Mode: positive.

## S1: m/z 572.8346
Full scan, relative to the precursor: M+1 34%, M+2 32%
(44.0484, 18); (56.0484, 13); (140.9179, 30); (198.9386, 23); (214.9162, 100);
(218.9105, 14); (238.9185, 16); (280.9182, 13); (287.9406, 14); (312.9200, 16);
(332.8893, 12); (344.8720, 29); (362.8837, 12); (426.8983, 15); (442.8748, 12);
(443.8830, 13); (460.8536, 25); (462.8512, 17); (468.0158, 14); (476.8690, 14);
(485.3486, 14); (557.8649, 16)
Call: Likely inorganic or metal-containing ion. (p = 0.65). RT 46 s. Energy setting: 20.

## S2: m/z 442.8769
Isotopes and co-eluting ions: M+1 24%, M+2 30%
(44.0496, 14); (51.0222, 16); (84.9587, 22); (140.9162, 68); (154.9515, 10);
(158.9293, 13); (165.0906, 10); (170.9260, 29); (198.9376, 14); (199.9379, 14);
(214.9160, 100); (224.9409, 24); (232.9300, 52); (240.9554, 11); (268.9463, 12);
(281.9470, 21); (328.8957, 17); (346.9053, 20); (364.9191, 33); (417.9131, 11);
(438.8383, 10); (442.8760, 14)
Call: Likely inorganic or metal-containing ion. (p = 0.65). RT 44 s. Energy setting: 20.

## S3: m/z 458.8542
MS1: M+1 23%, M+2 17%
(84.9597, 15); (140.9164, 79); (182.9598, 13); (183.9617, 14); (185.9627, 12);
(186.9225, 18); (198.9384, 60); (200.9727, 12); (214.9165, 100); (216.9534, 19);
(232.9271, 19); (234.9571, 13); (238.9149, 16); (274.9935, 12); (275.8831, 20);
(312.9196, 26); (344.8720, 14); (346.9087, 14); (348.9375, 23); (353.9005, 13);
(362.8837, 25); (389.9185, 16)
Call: Likely inorganic or metal-containing ion. (p = 0.65). RT 44 s. Energy setting: 20.

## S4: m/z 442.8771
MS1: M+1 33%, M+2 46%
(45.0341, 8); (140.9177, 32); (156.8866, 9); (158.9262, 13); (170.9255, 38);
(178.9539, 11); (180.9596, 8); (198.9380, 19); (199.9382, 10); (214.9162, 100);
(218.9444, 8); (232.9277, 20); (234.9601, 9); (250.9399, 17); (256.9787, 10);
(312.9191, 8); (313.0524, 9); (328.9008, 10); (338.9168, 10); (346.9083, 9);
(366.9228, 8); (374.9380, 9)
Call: Likely inorganic or metal-containing ion. (p = 0.65). RT 44 s. Energy setting: 20.

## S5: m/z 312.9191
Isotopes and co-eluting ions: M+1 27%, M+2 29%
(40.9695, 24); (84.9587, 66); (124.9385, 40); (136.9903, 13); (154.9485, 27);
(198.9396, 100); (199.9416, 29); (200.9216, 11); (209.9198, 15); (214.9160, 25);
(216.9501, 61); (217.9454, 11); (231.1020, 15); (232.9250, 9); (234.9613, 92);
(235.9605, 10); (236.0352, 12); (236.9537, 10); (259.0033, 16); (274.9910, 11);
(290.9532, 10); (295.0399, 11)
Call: Likely inorganic or metal-containing ion. (p = 0.65). RT 45 s. Energy setting: 20.

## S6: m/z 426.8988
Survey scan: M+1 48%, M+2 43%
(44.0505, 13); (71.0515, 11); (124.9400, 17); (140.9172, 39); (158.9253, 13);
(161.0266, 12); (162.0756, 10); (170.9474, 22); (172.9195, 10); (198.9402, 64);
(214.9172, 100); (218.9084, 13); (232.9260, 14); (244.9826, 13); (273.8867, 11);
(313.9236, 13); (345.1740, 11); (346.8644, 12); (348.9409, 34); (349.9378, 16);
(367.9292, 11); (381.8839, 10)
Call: Likely inorganic or metal-containing ion. (p = 0.65). RT 45 s. Energy setting: 20.

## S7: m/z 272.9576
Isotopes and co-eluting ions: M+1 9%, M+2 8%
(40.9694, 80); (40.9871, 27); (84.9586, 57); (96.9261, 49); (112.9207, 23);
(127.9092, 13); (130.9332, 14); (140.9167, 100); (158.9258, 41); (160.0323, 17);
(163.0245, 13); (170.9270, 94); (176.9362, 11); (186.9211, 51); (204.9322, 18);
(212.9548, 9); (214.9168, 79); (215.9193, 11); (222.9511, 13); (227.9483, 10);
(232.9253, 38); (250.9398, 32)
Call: Likely inorganic or metal-containing ion. (p = 0.80). RT 44 s. Energy setting: 20.

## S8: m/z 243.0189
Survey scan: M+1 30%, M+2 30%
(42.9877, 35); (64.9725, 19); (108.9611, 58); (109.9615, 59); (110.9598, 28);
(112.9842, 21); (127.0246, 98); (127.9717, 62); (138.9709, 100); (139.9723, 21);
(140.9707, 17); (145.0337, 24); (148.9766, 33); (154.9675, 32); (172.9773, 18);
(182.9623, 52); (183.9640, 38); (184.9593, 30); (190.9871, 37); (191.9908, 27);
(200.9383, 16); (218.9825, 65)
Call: Likely inorganic or metal-containing ion. (p = 0.65). RT 44 s. Energy setting: 20.

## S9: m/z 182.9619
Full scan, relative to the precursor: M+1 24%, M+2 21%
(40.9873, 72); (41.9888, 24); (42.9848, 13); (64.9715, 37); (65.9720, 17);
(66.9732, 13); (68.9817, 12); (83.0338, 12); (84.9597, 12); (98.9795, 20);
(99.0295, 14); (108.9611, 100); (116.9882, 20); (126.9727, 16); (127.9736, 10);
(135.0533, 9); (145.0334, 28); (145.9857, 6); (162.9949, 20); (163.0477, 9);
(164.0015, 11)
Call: Likely inorganic or metal-containing ion. (p = 0.65). RT 44 s. Energy setting: 20.

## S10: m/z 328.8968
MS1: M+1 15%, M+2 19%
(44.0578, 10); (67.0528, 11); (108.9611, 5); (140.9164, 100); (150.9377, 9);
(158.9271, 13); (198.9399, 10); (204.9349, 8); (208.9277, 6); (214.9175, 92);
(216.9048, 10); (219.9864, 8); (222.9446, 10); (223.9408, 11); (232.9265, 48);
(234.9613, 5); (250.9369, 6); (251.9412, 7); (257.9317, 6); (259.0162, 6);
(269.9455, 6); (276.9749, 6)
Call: Likely inorganic or metal-containing ion. (p = 0.65). RT 43 s. Energy setting: 20.

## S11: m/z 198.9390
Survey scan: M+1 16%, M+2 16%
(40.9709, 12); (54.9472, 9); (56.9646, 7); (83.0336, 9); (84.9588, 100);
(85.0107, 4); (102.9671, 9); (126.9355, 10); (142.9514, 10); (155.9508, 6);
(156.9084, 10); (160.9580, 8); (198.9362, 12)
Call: Likely inorganic or metal-containing ion. (p = 0.65). RT 44 s. Energy setting: 20.

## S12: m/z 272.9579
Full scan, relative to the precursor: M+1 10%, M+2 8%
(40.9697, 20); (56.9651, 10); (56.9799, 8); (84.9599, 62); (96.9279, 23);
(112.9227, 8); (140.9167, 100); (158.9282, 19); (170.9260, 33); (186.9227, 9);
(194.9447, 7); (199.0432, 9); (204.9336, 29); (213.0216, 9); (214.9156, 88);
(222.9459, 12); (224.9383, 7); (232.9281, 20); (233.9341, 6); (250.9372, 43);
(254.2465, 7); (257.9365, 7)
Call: Likely inorganic or metal-containing ion. (p = 0.80). RT 45 s. Energy setting: 20.

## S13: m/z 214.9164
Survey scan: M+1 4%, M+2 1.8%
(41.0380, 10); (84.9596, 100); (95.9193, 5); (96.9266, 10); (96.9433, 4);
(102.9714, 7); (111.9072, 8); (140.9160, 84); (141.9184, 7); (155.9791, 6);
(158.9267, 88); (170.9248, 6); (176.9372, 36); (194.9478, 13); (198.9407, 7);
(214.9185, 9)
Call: Likely inorganic or metal-containing ion. (p = 0.80). RT 44 s. Energy setting: 20.

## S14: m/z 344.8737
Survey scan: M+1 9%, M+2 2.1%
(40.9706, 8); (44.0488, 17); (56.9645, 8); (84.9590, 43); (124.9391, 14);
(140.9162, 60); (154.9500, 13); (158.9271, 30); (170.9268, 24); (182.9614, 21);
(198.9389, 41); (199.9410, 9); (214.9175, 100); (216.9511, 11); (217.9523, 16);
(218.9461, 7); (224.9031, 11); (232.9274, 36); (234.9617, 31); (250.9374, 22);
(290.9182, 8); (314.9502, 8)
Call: Likely inorganic or metal-containing ion. (p = 0.80). RT 44 s. Energy setting: 20.

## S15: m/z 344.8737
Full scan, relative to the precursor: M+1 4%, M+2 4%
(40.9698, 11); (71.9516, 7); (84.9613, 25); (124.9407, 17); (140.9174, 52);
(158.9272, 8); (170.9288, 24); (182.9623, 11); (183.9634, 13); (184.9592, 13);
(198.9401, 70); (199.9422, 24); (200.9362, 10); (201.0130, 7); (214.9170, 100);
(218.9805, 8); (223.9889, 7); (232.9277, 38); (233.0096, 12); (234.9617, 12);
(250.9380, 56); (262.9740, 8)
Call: Likely inorganic or metal-containing ion. (p = 0.65). RT 45 s. Energy setting: 20.

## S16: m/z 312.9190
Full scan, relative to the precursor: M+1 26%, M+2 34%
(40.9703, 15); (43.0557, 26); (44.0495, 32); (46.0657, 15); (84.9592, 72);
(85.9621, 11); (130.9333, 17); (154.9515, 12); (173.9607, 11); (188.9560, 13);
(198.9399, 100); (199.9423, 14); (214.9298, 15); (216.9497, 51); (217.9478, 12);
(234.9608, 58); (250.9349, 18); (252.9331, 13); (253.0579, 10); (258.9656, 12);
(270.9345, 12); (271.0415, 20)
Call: Likely inorganic or metal-containing ion. (p = 0.65). RT 45 s. Energy setting: 20.

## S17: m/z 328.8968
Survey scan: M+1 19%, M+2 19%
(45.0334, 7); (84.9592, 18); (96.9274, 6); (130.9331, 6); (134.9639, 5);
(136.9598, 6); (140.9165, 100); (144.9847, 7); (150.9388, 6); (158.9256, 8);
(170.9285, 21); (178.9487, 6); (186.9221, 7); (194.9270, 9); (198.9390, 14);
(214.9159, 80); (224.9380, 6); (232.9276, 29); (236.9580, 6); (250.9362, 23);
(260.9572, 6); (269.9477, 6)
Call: Likely inorganic or metal-containing ion. (p = 0.65). RT 43 s. Energy setting: 20.

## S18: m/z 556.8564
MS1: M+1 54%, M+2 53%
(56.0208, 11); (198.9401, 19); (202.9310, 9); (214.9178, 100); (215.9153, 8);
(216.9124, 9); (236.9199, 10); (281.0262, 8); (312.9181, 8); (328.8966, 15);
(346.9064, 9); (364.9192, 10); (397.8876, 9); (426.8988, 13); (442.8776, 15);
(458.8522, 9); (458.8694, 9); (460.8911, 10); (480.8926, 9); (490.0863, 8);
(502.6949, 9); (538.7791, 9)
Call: Likely inorganic or metal-containing ion. (p = 0.65). RT 46 s. Energy setting: 20.

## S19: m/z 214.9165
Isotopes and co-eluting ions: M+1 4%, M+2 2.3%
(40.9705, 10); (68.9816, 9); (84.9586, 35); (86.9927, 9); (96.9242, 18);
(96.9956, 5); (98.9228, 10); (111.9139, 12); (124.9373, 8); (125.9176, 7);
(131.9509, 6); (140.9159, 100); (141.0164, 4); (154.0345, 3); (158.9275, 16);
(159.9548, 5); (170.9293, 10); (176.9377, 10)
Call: Likely inorganic or metal-containing ion. (p = 0.80). RT 44 s. Energy setting: 20.

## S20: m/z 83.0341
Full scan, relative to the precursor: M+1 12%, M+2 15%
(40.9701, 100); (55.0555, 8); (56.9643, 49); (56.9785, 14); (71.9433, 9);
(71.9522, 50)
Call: Likely inorganic or metal-containing ion. A better scan would help confirm this. (p = 0.78). RT 43 s. Energy setting: 20.

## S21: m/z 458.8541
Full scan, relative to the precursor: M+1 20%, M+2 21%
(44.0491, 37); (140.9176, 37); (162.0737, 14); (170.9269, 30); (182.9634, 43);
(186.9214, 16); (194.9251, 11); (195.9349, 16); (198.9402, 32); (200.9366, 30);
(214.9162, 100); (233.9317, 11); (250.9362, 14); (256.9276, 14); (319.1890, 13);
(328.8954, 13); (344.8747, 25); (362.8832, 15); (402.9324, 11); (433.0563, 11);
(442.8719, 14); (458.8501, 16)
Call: Likely inorganic or metal-containing ion. (p = 0.65). RT 44 s. Energy setting: 20.

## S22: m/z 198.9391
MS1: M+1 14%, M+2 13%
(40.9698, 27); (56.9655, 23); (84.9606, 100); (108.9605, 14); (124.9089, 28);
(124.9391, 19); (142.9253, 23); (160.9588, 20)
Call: Likely inorganic or metal-containing ion. (p = 0.80). RT 43 s. Energy setting: 20.

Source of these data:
Sample origin: Homo sapiens
Instrument: Bruker TIMS tof MS
Extract: FASP residue (concentrate)
Material: urine
Run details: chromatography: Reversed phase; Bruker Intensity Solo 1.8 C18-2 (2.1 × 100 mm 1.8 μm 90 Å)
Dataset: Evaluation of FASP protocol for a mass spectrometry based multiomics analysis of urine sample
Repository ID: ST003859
